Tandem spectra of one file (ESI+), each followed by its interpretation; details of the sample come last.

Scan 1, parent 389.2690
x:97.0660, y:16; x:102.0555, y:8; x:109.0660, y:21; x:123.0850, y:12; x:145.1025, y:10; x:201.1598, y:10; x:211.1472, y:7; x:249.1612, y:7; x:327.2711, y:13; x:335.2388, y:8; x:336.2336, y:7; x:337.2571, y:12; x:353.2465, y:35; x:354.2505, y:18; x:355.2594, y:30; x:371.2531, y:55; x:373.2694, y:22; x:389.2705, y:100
Ion formula C24H37O4+; adduct and structure open. This scan alone may not settle the call. Elutes at 3.7 min.

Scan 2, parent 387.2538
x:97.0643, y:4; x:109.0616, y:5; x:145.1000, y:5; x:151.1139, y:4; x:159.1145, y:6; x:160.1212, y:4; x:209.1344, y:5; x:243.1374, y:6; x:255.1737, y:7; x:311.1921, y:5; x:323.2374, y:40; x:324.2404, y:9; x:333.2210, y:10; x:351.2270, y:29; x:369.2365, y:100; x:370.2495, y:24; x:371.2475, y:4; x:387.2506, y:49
Ion formula C24H35O4+; adduct and structure open. This scan alone may not settle the call. Elutes at 3.6 min.

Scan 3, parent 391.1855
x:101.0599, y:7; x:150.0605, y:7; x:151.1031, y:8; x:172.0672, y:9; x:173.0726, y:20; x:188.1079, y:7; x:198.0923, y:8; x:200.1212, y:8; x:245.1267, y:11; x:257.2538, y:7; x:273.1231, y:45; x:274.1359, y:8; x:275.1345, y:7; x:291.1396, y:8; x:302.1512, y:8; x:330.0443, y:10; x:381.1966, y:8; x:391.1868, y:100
Precursor loses C6H10O4 to 245.1267, C8H13NO5 to 188.1079. Small ions: 101.0599 C5H9O2+. Elutes at 2.5 min.

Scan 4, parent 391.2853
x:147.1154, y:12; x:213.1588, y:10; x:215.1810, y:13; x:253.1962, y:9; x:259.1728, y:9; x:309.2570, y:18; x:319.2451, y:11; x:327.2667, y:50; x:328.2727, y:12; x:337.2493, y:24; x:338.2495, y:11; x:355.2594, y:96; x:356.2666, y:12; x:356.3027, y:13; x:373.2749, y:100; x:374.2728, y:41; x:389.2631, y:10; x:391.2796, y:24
Ion formula C24H39O4+; adduct and structure open. This scan alone may not settle the call. Elutes at 3.7 min.

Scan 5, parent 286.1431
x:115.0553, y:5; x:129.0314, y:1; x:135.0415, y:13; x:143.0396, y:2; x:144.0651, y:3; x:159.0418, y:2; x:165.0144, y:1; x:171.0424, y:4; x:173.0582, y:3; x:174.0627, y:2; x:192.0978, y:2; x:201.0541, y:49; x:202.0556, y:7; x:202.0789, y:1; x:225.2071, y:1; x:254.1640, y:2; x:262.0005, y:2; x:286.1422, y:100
Ion formula C17H20NO3+; adduct and structure open. Likely class: Benzodioxoles. This scan alone may not settle the call. Confidence 0.98. Elutes at 3.8 min.
Peaks:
286.1422: C17H20NO3+ (precursor)
201.0541: C12H9O3+ (loss of C5H11N)
144.0651: C6H10NO3+ (loss of C11H10)

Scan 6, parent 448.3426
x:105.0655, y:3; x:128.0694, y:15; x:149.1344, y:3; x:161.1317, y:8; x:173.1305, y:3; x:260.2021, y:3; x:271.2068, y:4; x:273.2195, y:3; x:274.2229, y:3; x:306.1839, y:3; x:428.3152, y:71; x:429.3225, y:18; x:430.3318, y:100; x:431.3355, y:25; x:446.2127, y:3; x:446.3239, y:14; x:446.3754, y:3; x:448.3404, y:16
Ion formula C27H46NO4+; adduct and structure open. Elutes at 2.9 min.

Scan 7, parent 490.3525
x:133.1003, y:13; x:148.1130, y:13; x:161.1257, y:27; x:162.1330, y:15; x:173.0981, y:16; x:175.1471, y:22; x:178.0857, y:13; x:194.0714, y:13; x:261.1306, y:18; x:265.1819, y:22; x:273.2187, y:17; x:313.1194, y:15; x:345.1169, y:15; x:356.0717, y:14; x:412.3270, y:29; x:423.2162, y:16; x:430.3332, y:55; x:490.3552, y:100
Best ion formula, uncertain: C29H48NO5+. Elutes at 3.1 min.

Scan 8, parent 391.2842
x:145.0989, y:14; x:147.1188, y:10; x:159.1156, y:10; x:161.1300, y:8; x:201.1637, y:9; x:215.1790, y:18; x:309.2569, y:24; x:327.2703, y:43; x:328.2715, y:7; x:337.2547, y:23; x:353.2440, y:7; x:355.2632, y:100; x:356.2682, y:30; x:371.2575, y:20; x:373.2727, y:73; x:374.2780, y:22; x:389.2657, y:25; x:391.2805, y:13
Ion formula C24H39O4+; adduct and structure open. Likely class: Steroids and steroid derivatives. This scan alone may not settle the call. Confidence 0.95. Elutes at 3.7 min.
Possible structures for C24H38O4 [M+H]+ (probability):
12-Ketolithocholic acid, CC(CCC(=O)O)C1CCC2C3CCC4CC(O)CCC4(C)C3CC(=O)C12C (7%)
3beta-Hydroxy-11-oxo-5beta-cholan-24-oic Acid, CC(CCC(=O)O)C1CCC2C3CCC4CC(O)CCC4(C)C3C(=O)CC12C (5%)
not listed (88%)
Peaks:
391.2805: C24H39O4+ (precursor)
373.2727: C24H37O3+ (loss of H2O)
355.2632: C24H35O2+ (loss of 2 H2O)
309.2569: C23H33+ (loss of CH6O4)
215.1790: C16H23+ (loss of C8H16O4)
201.1637: C15H21+ (loss of C9H18O4)

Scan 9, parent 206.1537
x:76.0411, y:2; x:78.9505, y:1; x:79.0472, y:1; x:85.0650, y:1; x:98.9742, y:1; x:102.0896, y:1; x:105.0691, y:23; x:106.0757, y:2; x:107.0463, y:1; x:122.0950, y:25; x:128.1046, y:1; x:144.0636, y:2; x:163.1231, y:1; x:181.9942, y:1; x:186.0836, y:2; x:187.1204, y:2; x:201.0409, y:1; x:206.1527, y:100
Ion formula C13H20NO+; adduct and structure open. This scan alone may not settle the call. Elutes at 3.2 min.

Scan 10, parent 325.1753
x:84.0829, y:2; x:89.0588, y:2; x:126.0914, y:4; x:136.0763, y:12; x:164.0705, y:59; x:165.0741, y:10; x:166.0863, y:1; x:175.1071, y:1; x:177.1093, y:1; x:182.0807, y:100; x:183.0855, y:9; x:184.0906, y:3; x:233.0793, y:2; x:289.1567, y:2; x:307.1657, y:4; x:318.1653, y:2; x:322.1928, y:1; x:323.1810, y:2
Best ion formula, uncertain: C16H25N2O5+. This scan alone may not settle the call. Confidence 0.71. Elutes at 2.6 min.
Peaks:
307.1657: C16H23N2O4+ (loss of H2O)
182.0807: C9H12NO3+ (loss of C7H13NO2)
164.0705: C9H10NO2+ (loss of C7H15NO3)
136.0763: C8H10NO+ (loss of C8H15NO4)

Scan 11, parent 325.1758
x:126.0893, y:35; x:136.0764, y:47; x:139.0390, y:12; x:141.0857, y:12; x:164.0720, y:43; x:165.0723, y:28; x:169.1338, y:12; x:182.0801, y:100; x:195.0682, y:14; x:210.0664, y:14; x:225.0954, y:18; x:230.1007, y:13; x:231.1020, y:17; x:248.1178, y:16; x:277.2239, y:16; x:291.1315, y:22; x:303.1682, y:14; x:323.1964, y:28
Best ion formula, uncertain: C16H25N2O5+. This scan alone may not settle the call. Elutes at 2.5 min.

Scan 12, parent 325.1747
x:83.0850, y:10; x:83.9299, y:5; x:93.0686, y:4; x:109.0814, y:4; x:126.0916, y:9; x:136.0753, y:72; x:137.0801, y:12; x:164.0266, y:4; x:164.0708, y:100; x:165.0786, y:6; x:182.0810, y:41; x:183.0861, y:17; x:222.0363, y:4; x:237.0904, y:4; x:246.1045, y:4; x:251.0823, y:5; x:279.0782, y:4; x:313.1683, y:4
Best ion formula, uncertain: C16H25N2O5+. This scan alone may not settle the call. Confidence 0.68. Elutes at 2.6 min.
Peaks:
182.0810: C9H12NO3+ (loss of C7H13NO2)
164.0708: C9H10NO2+ (loss of C7H15NO3)
136.0753: C8H10NO+ (loss of C8H15NO4)
126.0916: C7H12NO+ (loss of C9H13NO4)
83.0850: C6H11+

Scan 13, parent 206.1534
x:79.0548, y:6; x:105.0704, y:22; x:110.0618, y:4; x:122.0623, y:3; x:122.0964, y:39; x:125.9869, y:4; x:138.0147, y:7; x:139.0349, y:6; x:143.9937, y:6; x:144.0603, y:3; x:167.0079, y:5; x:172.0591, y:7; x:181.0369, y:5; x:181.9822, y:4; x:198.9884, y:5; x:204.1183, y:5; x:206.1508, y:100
Small ions: 122.0964 C8H12N+, 105.0704 C8H9+, 79.0548 C6H7+. Candidate ion formulas, none certain: C13H20NO+, score 0.36. Elutes at 3.3 min.

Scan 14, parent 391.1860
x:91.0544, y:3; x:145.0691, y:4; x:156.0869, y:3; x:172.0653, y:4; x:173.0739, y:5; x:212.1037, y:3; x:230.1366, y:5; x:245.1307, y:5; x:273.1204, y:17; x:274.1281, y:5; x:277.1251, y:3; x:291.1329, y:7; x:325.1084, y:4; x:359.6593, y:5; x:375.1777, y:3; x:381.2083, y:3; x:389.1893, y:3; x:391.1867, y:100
Small ions: 91.0544 C7H7+. Elutes at 2.4 min.

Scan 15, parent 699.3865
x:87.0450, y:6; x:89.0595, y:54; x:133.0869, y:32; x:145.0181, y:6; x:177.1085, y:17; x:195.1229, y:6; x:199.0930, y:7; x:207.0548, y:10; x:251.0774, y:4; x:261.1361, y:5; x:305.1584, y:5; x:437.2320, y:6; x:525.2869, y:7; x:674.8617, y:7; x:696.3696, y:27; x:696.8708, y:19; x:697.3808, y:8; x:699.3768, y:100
Small ions: 89.0595 C4H9O2+, 87.0450 C4H7O2+. Elutes at 2.8 min.

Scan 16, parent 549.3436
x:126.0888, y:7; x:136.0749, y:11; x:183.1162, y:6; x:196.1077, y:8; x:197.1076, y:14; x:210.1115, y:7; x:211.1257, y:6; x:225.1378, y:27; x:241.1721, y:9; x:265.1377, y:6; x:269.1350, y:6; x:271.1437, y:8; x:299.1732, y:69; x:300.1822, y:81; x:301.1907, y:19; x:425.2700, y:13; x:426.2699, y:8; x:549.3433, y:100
C32H45N4O4+; most likely C32H44N4O4 as [M+H]+. No structure assigned. Likely class: Tetrapyrroles and derivatives. This scan alone may not settle the call. Confidence 0.87. Elutes at 3.1 min.
Peaks:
549.3433: C32H45N4O4+ (precursor)
425.2700: C27H37O4+ (loss of C5H8N4)
301.1907: C18H25N2O2+
300.1822: C18H24N2O2+•
299.1732: C18H23N2O2+
271.1437: C16H19N2O2+
225.1378: C15H17N2+
210.1115: C11H16NO3+
197.1076: C13H13N2+
196.1077: C9H14N3O2+
183.1162: C14H15+
136.0749: C8H10NO+

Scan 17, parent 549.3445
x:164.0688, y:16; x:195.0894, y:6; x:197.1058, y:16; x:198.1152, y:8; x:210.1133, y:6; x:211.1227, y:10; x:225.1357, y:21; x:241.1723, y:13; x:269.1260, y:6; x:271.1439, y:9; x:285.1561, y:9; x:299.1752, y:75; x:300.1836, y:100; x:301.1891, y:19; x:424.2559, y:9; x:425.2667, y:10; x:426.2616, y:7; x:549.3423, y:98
C32H45N4O4+; most likely C32H44N4O4 as [M+H]+. No structure assigned. This scan alone may not settle the call. Confidence 0.82. Elutes at 3.0 min.
Peaks:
549.3423: C32H45N4O4+ (precursor)
426.2616: C26H36NO4+ (loss of C6H9N3)
425.2667: C27H37O4+ (loss of C5H8N4)
300.1836: C18H24N2O2+•
299.1752: C18H23N2O2+
285.1561: C12H21N4O4+
271.1439: C16H19N2O2+
211.1227: C14H15N2+
210.1133: C11H16NO3+
164.0688: C7H8N4O+•

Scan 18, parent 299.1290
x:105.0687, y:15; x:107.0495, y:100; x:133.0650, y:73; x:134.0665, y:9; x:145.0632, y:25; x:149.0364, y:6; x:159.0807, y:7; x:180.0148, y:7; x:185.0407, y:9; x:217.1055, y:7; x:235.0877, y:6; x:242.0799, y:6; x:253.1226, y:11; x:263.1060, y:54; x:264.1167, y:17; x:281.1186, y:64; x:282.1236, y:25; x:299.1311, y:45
[M+H]+ of C18H18O4, probably Enterolactone, O=C1OCC(Cc2cccc(O)c2)C1Cc1cccc(O)c1. Confidence 0.80. Elutes at 3.1 min.
Possible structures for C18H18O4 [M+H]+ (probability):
Enterolactone, O=C1OCC(Cc2cccc(O)c2)C1Cc1cccc(O)c1 (80%)
4,5-bis[(3-hydroxyphenyl)methyl]oxolan-3-one, O=C1COC(Cc2cccc(O)c2)C1Cc1cccc(O)c1 (4%)
not listed (16%)
Peaks:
299.1311: C18H19O4+ (precursor)
281.1186: C18H17O3+ (loss of H2O)
263.1060: C18H15O2+ (loss of 2 H2O)
253.1226: C17H17O2+ (loss of CH2O2)
159.0807: C11H11O+ (loss of C7H8O3)
133.0650: C9H9O+ (loss of C9H10O3)
107.0495: C7H7O+ (*Cc1cccc(O)c1)

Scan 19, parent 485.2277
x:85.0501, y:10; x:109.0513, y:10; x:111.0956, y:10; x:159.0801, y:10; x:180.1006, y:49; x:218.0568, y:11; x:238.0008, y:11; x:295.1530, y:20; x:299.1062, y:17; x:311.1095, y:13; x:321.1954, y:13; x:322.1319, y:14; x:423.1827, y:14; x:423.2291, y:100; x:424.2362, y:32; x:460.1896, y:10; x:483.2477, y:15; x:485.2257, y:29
No annotation. Elutes at 2.4 min.

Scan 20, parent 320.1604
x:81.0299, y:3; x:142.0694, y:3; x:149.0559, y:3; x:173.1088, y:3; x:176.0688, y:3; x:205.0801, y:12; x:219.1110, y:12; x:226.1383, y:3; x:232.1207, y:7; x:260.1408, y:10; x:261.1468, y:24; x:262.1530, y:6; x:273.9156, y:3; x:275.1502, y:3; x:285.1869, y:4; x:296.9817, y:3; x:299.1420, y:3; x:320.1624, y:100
Precursor loses C2H4O2 to 260.1408. Elutes at 2.3 min.

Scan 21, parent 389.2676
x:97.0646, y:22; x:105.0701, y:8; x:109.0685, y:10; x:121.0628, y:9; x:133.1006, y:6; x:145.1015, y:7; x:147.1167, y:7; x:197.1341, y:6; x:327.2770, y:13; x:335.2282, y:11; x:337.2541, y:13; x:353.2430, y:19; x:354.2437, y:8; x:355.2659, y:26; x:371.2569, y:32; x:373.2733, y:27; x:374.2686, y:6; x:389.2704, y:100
Ion formula C24H37O4+; adduct and structure open. Elutes at 3.7 min.

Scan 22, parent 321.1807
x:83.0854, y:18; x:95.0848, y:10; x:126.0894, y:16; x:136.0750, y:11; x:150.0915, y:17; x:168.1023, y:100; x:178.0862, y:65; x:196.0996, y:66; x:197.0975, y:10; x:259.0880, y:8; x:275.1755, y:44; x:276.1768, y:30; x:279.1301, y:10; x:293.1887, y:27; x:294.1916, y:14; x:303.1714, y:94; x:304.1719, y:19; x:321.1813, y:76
C17H25N2O4+; most likely C17H24N2O4 as [M+H]+. No structure assigned. Confidence 0.85. Elutes at 2.8 min.
Peaks:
321.1813: C17H25N2O4+ (precursor)
303.1714: C17H23N2O3+ (loss of H2O)
275.1755: C16H23N2O2+ (loss of CH2O2)
178.0862: C10H12NO2+ (loss of C7H13NO2)
168.1023: C9H14NO2+ (loss of C8H11NO2)
150.0915: C9H12NO+ (loss of C8H13NO3)
136.0750: C8H10NO+ (loss of C9H15NO3)
95.0848: C7H11+
83.0854: C6H11+

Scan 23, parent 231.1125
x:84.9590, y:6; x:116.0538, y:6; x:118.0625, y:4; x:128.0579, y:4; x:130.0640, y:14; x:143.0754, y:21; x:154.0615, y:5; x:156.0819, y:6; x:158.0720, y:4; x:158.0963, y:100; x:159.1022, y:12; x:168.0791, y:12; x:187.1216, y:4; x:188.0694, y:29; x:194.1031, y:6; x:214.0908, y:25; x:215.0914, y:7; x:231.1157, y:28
Tentatively Tetrahydroharman-3-carboxylic acid, CC1NC(C(=O)O)Cc2c1[nH]c1ccccc21 (C13H14N2O2, [M+H]+). This scan alone may not settle the call. Confidence 0.70. Elutes at 2.2 min.
Possible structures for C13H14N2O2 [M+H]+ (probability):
Tetrahydroharman-3-carboxylic acid, CC1NC(C(=O)O)Cc2c1[nH]c1ccccc21 (70%)
not listed (30%)
Peaks:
188.0694: C11H10NO2+ (loss of C2H5N)
158.0963: C11H12N+ (loss of C2H3NO2)
130.0640: C9H8N+ (loss of C4H7NO2)

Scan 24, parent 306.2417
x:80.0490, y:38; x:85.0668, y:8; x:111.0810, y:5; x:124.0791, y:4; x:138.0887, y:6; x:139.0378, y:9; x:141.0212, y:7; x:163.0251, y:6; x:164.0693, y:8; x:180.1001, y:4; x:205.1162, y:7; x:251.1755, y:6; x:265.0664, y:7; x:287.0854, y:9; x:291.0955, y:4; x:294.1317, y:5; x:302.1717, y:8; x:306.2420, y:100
Best ion formula, uncertain: C19H32NO2+. Elutes at 3.1 min.

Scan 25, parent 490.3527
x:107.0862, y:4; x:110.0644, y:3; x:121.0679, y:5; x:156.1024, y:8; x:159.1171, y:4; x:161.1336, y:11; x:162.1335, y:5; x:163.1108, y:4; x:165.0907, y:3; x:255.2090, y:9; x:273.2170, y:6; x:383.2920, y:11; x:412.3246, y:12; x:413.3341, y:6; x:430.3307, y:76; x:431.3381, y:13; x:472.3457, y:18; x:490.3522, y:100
C29H48NO5+; most likely C29H47NO5 as [M+H]+. No structure assigned. Likely class: Steroids and steroid derivatives. Confidence 0.89. Elutes at 3.1 min.
Possible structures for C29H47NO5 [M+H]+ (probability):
CC(=O)OC1CC(CO)CNC12OC1CC3C4CCC5CC(O)CCC5(C)C4CCC3(C)C1C2C (in silico) (15%)
CC(=O)OC1CCC2(C)C(CCC3C2CCC2(C)C3CC3OC4(NCC(CO)CC4O)C(C)C32)C1 (in silico) (3%)
not listed (82%)
Peaks:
490.3522: C29H48NO5+ (precursor)
431.3381: C27H45NO3+•
430.3307: C27H44NO3+ (loss of C2H4O2)
383.2920: C26H39O2+ (loss of C3H9NO3)
255.2090: C19H27+
165.0907: C10H13O2+
163.1108: C11H15O+
159.1171: C12H15+
156.1024: C8H14NO2+
107.0862: C8H11+

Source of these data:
Source: Homo sapiens
MS platform: maXis
Study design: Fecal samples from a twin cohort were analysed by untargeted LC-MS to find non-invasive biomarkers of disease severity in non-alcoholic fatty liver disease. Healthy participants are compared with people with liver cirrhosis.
Clinical group: healthy
Method: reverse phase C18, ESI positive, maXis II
Material: feces
Extract: methanol-water (1:1)
Title: twin study
Accession: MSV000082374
